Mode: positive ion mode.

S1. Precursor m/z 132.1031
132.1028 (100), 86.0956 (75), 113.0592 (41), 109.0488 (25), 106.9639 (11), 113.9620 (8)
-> Likely formula C6H13NO2 ([M+H]+, ion C6H14NO2+). Retention time: 1.7 min.

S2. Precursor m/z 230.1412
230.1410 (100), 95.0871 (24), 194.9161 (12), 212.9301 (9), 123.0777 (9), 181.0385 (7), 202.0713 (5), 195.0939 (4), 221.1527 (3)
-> Ion formula probably C11H20NO4+. This scan alone may not settle the call. Retention time: 1.7 min.

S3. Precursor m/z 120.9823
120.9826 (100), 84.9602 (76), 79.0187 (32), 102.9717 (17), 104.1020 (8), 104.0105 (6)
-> Reads as inorganic or metal-containing ion. Retention time: 1.7 min.

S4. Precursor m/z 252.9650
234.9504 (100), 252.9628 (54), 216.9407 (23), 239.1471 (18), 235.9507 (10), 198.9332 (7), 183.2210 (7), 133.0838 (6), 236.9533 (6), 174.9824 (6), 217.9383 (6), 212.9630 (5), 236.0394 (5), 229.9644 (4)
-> Reads as inorganic or metal-containing ion. Retention time: 1.7 min.

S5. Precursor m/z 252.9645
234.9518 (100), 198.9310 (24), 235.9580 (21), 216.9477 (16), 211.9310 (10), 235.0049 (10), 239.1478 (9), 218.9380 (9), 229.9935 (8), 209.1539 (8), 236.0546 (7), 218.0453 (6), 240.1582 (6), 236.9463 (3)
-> Reads as inorganic or metal-containing ion. Retention time: 1.7 min.

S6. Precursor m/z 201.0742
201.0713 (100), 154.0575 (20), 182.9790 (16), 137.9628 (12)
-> Reads as inorganic or metal-containing ion. This scan alone may not settle the call. Retention time: 1.6 min.

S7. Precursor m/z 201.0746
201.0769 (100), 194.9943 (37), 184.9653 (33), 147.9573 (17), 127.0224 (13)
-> Reads as inorganic or metal-containing ion. This scan alone may not settle the call. Retention time: 1.7 min.

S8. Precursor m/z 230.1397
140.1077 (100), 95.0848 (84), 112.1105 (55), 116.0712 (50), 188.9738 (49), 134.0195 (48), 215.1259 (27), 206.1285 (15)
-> Candidate ion formulas, none certain: C11H20NO4+ (score 0.60, explains 69%). Assuming C11H20NO4+: fragment formulas: 140.1077 C8H14NO+, 116.0712 C5H10NO2+, 112.1105 C7H14N+, 95.0848 C7H11+. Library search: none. Retention time: 1.6 min.

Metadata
Source: Homo sapiens
Mass spectrometer: maXis
Preparation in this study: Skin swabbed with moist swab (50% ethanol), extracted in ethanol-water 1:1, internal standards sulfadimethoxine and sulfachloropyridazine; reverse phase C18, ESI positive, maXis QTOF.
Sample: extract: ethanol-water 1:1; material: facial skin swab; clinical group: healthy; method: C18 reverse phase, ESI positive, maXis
Data set: Shiseido skin samples
